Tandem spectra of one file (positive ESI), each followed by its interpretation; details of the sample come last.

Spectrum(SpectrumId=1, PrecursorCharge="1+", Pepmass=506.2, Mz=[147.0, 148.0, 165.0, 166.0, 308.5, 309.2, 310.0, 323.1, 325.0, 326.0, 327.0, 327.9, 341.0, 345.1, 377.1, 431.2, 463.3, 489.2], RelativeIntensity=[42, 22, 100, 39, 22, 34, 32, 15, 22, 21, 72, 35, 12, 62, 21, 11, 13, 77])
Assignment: The ion is C21H32NO13+. This scan alone may not settle the call. Retention time: 31.5 min. Energy setting: 35.

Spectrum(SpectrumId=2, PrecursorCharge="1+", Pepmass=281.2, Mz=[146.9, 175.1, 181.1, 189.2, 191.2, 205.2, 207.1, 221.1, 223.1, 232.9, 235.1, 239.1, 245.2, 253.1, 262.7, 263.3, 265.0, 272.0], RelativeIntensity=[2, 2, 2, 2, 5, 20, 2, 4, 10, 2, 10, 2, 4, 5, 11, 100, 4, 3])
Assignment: Best ion formula, uncertain: C12H25O7+. The call may need more than this one scan. Retention time: 31.5 min. Energy setting: 35.

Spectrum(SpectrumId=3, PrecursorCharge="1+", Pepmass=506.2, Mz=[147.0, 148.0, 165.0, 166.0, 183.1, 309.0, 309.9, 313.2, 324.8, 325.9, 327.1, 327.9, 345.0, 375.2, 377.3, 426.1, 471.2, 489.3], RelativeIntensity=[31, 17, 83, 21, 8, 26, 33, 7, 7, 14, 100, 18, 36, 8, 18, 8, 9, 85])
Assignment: The ion is C21H32NO13+. This scan alone may not settle the call. Retention time: 31.5 min. Energy setting: 35.

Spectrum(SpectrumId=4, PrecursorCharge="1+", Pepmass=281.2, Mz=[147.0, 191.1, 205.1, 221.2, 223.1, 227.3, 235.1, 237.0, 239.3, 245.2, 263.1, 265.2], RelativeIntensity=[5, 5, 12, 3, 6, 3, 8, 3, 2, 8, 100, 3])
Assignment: Best ion formula, uncertain: C12H25O7+. The call may need more than this one scan. Retention time: 31.5 min. Energy setting: 35.

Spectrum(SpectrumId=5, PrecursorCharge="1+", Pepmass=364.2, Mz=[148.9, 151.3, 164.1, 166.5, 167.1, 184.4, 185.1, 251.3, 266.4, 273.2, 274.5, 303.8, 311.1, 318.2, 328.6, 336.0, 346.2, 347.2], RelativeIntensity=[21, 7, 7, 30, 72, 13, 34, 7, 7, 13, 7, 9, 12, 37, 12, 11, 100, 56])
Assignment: Best ion formula, uncertain: C16H30NO8+. The call may need more than this one scan. Retention time: 31.6 min. Energy setting: 35.

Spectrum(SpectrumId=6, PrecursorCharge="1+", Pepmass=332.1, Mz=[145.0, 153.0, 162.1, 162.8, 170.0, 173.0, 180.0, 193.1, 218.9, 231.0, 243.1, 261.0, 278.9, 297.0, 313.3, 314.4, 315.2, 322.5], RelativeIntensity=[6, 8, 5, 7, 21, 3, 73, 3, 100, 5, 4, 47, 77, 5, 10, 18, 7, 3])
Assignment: Best ion formula, uncertain: C14H22NO8+. The call may need more than this one scan. Retention time: 31.6 min. Energy setting: 35.

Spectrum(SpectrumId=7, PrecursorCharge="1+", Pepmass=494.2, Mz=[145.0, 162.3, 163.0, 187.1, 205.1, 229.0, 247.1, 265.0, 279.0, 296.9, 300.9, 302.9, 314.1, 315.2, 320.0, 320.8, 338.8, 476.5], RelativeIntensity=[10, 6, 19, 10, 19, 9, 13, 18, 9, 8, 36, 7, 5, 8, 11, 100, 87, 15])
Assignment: The ion is C20H32NO13+. This scan alone may not settle the call. Retention time: 31.7 min. Energy setting: 35.

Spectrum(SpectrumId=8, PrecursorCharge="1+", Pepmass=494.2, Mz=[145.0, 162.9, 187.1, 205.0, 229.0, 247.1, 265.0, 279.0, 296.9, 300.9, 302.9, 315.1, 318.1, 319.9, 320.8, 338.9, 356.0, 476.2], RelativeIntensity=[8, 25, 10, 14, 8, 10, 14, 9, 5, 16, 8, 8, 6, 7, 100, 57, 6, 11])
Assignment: The ion is C20H32NO13+. This scan alone may not settle the call. Retention time: 31.8 min. Energy setting: 35.

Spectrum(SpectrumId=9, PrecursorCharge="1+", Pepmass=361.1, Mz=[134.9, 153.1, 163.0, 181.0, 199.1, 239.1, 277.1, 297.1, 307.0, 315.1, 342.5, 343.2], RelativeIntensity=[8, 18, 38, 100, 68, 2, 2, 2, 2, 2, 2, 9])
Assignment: Best ion formula, uncertain: C16H25O9+. The call may need more than this one scan. Retention time: 31.9 min. Energy setting: 35.

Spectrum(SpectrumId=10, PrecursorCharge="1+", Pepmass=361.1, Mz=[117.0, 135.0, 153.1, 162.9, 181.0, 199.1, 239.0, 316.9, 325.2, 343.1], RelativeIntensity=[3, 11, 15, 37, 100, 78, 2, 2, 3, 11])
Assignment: Best ion formula, uncertain: C16H25O9+. The call may need more than this one scan. Retention time: 32.0 min. Energy setting: 35.

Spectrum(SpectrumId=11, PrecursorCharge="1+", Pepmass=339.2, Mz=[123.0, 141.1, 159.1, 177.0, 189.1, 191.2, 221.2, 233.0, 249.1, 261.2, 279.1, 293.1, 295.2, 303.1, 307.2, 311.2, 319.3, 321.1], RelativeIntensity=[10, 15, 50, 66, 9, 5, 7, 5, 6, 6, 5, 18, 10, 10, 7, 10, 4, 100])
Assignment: Best ion formula, uncertain: C15H31O8+. The call may need more than this one scan. Retention time: 32.3 min. Energy setting: 35.

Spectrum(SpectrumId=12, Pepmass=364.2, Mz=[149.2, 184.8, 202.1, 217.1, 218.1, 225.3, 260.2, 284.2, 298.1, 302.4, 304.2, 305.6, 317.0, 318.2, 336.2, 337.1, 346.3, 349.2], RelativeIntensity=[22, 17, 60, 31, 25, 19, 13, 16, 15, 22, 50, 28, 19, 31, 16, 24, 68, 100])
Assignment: Best ion formula, uncertain: C16H30NO8+. The call may need more than this one scan. Retention time: 32.6 min. Energy setting: 35.

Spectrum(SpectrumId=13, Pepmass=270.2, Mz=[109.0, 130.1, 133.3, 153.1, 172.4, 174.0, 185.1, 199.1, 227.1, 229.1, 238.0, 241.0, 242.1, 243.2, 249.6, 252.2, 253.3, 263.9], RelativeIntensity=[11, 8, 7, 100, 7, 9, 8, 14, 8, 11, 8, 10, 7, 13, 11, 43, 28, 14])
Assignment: Best ion formula, uncertain: C10H24NO7+. The call may need more than this one scan. Retention time: 33.0 min. Energy setting: 35.

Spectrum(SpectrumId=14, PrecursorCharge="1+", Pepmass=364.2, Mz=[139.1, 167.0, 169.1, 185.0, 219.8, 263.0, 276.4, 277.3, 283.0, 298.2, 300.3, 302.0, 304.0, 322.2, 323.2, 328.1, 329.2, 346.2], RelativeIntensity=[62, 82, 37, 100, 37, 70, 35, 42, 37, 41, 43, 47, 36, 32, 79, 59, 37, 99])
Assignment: Best ion formula, uncertain: C16H30NO8+. The call may need more than this one scan. Retention time: 33.1 min. Energy setting: 35.

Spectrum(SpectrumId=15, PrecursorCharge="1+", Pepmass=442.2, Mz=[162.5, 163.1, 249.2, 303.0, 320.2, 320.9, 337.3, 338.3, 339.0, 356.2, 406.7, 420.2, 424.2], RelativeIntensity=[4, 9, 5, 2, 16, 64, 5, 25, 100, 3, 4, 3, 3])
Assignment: The ion is C17H32NO12+. This scan alone may not settle the call. Retention time: 33.2 min. Energy setting: 35.

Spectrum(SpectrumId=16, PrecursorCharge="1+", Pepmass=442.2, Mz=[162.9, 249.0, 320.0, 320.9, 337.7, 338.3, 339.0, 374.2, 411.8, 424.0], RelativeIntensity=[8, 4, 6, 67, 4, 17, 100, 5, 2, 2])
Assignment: The ion is C17H32NO12+. This scan alone may not settle the call. Retention time: 33.2 min. Energy setting: 35.

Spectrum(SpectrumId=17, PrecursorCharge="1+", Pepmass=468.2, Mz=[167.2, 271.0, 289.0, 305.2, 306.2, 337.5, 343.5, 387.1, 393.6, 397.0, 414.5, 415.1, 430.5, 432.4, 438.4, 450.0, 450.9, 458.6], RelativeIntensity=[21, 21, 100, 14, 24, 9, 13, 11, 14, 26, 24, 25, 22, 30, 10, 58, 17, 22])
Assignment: Best ion formula, uncertain: C19H34NO12+. This ion alone may not settle the call. Retention time: 33.2 min. Energy setting: 35.

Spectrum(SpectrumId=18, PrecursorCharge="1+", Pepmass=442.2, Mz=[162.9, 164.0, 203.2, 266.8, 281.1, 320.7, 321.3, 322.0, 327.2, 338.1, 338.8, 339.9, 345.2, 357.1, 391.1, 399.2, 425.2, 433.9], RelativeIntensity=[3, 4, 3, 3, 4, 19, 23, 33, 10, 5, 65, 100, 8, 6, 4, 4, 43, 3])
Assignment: The ion is C17H32NO12+. This scan alone may not settle the call. Retention time: 33.3 min. Energy setting: 35.

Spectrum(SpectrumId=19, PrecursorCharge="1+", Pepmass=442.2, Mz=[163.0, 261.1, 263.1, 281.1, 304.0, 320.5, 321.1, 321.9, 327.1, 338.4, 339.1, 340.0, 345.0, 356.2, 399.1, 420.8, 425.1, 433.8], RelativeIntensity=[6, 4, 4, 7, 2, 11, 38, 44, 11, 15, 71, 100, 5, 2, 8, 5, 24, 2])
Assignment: The ion is C17H32NO12+. This scan alone may not settle the call. Retention time: 33.3 min. Energy setting: 35.

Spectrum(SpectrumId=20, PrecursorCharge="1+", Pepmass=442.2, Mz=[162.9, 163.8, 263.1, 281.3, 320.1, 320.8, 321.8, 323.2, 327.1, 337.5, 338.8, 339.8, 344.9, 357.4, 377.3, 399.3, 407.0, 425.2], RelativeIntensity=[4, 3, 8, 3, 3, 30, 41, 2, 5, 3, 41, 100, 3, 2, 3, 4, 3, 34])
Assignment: The ion is C17H32NO12+. This scan alone may not settle the call. Retention time: 33.4 min. Energy setting: 35.

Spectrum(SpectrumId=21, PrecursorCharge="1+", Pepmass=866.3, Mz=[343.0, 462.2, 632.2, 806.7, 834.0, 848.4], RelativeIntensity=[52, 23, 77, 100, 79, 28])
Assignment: The ion is C34H60NO24+. This ion alone may not settle the call. Retention time: 33.4 min. Energy setting: 35.

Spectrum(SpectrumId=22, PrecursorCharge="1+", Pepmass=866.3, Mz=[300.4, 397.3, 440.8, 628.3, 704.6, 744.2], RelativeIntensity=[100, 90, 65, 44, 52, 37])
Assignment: The ion is C34H60NO24+. This ion alone may not settle the call. Retention time: 33.5 min. Energy setting: 35.

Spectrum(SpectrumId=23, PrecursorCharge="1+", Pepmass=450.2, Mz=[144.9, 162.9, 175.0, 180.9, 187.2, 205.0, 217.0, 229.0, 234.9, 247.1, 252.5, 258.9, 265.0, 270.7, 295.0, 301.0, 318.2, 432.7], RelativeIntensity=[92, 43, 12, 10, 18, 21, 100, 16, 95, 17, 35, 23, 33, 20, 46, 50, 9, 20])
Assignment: Best ion formula, uncertain: C19H32NO11+. The call may need more than this one scan. Retention time: 33.7 min. Energy setting: 35.

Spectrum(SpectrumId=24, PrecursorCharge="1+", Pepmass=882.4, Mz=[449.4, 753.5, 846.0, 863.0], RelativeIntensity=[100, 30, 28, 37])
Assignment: The ion is C38H60NO22+. This ion alone may not settle the call. Retention time: 33.9 min. Energy setting: 35.

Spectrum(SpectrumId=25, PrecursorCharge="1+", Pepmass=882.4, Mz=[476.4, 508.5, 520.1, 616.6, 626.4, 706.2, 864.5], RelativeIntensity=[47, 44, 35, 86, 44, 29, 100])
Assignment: The ion is C38H60NO22+. This ion alone may not settle the call. Retention time: 33.9 min. Energy setting: 35.

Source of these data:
Listed for the study as a whole: Petroselinum crispum, blank sample
Mass spectrometer: LTQ-FT (Thermo Fisher Scientific)
This injection: organism: Petroselinum crispum; cultivar: Paramount; treatment: greenhouse grown, 15N labeled; tissue: shoot
Data set: LC-MS analysis of parsley
